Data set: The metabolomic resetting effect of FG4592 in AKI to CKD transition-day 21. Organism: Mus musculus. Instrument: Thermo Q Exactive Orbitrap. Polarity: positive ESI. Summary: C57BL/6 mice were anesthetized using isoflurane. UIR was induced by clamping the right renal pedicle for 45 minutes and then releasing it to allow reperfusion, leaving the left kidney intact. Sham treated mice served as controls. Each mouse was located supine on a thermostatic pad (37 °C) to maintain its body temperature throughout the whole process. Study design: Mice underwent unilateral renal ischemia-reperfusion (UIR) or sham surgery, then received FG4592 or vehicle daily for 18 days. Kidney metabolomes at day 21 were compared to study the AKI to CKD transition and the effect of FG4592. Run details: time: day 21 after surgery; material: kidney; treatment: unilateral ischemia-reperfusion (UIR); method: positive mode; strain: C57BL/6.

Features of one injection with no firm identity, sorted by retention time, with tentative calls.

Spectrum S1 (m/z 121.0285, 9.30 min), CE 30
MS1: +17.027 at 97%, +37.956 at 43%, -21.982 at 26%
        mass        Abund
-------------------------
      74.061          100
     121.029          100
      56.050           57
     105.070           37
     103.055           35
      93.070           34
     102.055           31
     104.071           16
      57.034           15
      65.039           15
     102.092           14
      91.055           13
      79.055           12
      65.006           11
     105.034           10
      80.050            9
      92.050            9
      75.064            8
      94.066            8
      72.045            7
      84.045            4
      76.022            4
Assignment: Ion formula probably C7H5O2+. The call may need more than this one scan.

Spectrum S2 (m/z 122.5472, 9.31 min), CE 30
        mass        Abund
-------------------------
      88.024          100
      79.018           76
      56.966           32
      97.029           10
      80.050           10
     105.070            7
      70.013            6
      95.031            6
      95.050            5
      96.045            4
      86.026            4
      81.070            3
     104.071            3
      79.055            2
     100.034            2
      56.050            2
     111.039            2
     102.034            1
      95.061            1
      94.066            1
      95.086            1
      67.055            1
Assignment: No confident match or formula. The spectrum may be mixed.

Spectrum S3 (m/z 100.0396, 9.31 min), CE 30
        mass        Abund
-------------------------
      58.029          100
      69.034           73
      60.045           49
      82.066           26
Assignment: Likely formula C4H5NO2 ([M+H]+, ion C4H6NO2+). (p = 0.81) The spectrum may be mixed.
Assigned peaks: m/z 58.029 C2H4NO+

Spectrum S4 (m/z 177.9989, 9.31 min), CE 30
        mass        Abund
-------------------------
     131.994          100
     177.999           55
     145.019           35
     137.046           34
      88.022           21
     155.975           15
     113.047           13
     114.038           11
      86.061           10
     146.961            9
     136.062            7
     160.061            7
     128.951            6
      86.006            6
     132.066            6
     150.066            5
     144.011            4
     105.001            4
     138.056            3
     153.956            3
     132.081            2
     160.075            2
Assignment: Ion formula probably C5H8NO2S2+. The call may need more than this one scan. (p = 0.83).
Chance of each structure for C5H7NO2S2 [M+H]+: CSC1=NC(C(=O)O)CS1 (in silico), p=0.11 | other, p=0.89
Assigned peaks: m/z 177.999 C5H8NO2S2+ precursor | m/z 144.011 C5H6NO2S+ | m/z 131.994 C4H6NS2+ | m/z 114.038 C5H8NS+ | m/z 105.001 C3H5O2S+ | m/z 88.022 C3H6NS+ | m/z 86.061 C4H8NO+ | m/z 86.006 C3H4NS+

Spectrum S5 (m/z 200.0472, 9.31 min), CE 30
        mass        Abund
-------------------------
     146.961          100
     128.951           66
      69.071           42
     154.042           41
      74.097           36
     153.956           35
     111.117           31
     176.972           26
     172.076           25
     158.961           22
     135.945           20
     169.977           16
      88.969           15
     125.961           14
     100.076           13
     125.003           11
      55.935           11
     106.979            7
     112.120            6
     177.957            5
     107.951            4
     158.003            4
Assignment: Likely formula C9H10ClNO2 ([M+H]+, ion C9H11ClNO2+). Some main peaks are unassigned, so the spectrum may be mixed. The spectrum may be mixed.

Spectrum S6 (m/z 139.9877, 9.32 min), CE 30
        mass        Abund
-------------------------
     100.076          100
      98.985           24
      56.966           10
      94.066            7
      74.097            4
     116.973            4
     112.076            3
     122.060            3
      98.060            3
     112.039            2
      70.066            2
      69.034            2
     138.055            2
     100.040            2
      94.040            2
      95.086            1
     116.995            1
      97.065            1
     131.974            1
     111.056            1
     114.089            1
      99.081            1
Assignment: Unassigned. The spectrum may be mixed.

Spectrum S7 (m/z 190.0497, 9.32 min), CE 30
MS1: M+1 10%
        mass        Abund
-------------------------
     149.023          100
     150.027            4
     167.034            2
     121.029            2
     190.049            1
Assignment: Ion formula probably C10H8NO3+. (p = 0.57).
Assigned peaks: m/z 190.049 C10H8NO3+ precursor | m/z 149.023 C8H5O3+

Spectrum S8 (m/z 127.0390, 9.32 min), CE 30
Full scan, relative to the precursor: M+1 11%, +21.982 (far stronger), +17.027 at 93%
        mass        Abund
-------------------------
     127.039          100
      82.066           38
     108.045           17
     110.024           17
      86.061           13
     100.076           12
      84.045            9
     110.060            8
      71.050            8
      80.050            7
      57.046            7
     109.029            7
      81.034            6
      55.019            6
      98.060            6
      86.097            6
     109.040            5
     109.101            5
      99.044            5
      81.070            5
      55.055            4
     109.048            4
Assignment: Losses from the precursor: H2O to 109.029, CO to 99.044, CH2O2 to 81.034. Fragments with one fitting formula: 109.029 C6H5O2+, 99.044 C5H7O2+, 81.034 C5H5O+, 71.050 C4H7O+.
